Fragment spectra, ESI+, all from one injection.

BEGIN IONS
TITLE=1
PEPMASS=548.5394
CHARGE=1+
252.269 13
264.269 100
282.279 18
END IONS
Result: Likely the lipid Cer 36:1;O2 (C36H71NO3, [M+H-H2O]+). Observed at 59.4 min.
Peaks:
252.269 C17H34N+
264.269 C18H34N+
282.279 C18H36NO+

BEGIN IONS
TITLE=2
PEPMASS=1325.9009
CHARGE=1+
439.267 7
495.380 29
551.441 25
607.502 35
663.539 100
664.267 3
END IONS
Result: Composition C84H127O8P2+; not identified further. Another ion of the same compound would help confirm this. Some main peaks are unassigned, so the spectrum may be mixed. Observed at 59.4 min.

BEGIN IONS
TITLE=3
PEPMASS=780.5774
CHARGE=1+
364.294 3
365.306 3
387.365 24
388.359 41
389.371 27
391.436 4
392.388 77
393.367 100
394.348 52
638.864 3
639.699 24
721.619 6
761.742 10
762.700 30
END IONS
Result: Best ion formula, uncertain: C45H81NO7P+. What was isolated is the M+2 isotope of that ion. Observed at 59.6 min.

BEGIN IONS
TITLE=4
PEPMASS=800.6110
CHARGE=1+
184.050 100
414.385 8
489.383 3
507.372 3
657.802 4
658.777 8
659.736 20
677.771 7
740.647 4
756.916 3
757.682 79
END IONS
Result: Best ion formula, uncertain: C45H87NO8P+. A better scan would help confirm this. Observed at 59.8 min.

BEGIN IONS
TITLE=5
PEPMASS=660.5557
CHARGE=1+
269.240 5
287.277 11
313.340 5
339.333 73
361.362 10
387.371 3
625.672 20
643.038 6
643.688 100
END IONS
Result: Best ion formula, uncertain: C41H74NO5+. Some main peaks are unassigned, so the spectrum may be mixed. Observed at 60.0 min.

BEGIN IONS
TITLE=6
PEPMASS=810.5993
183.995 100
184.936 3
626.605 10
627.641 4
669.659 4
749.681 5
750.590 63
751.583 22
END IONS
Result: A weak lead: PC 38:4, C46H84NO8P, [M+H]+. A better scan would help confirm this. Observed at 60.0 min.

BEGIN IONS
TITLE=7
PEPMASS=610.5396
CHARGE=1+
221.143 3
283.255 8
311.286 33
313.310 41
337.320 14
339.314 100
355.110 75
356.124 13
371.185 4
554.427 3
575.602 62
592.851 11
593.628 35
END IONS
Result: Likely siloxane background ion. A better scan would help confirm this. Observed at 60.1 min.

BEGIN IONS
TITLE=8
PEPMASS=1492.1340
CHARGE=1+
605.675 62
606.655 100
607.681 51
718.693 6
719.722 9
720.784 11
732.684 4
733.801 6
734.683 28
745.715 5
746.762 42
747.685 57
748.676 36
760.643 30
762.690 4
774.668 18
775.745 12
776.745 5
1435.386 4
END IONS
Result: Best ion formula, uncertain: C82H161N2O16P2+. Another ion of the same compound would help confirm this. Some main peaks are unassigned, so the spectrum may be mixed. Observed at 60.1 min.

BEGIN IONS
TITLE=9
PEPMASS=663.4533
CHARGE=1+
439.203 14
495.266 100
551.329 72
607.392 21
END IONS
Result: Likely Tris(2,4-di-tert-butylphenyl)phosphate, CC(C)(C)c1ccc(OP(=O)(Oc2ccc(C(C)(C)C)cc2C(C)(C)C)Oc2ccc(C(C)(C)C)cc2C(C)(C)C)c(C(C)(C)C)c1 (C42H63O4P, [M+H]+). Observed at 60.3 min.
Chance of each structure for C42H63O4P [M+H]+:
Tris(2,4-di-tert-butylphenyl)phosphate, CC(C)(C)c1ccc(OP(=O)(Oc2ccc(C(C)(C)C)cc2C(C)(C)C)Oc2ccc(C(C)(C)C)cc2C(C)(C)C)c(C(C)(C)C)c1 (0.80)
tris(3,5-ditert-butylphenyl) phosphate, CC(C)(C)c1cc(OP(=O)(Oc2cc(C(C)(C)C)cc(C(C)(C)C)c2)Oc2cc(C(C)(C)C)cc(C(C)(C)C)c2)cc(C(C)(C)C)c1 (0.04)
other (0.16)
Peaks:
439.203 C26H32O4P+
495.266 C30H40O4P+
551.329 C34H48O4P+
607.392 C38H56O4P+ (C4H8 lost)

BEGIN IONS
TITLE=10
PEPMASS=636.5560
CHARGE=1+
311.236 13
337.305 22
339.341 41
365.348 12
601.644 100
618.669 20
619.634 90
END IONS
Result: Composition C39H74NO5+; not identified further. A better scan would help confirm this. Some main peaks are unassigned, so the spectrum may be mixed. Observed at 60.5 min.

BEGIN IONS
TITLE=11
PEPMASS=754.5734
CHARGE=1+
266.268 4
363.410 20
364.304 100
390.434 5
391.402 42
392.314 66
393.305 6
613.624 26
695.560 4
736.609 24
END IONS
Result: Composition C43H81NO7P+; not identified further. A better scan would help confirm this. Observed at 60.5 min.

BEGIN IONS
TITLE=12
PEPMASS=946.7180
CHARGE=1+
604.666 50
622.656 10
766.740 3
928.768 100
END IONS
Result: Composition C52H100NO13+; not identified further. A better scan would help confirm this. Some main peaks are unassigned, so the spectrum may be mixed. Observed at 60.5 min.

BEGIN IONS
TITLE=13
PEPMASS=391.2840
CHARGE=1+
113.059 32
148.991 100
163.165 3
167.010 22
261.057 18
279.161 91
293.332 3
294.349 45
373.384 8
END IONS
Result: Best ion formula, uncertain: C24H39O4+. Some main peaks are unassigned, so the spectrum may be mixed. Observed at 60.6 min.

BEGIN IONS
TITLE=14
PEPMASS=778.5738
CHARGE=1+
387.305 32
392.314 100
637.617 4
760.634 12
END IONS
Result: Composition C45H81NO7P+; not identified further. A better scan would help confirm this. Observed at 60.6 min.

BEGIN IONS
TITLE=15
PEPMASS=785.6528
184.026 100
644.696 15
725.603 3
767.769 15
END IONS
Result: Best ion formula, uncertain: C45H90N2O6P+. Observed at 60.6 min.

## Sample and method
Sample origin: Homo sapiens
Instrument: LTQ Orbitrap Velos
Study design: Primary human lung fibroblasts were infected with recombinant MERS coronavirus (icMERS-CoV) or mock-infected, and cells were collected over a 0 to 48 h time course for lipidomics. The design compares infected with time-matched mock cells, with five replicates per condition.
Time: 48 h
Treatment: mock infection (no virus)
Material: primary lung fibroblasts
Method: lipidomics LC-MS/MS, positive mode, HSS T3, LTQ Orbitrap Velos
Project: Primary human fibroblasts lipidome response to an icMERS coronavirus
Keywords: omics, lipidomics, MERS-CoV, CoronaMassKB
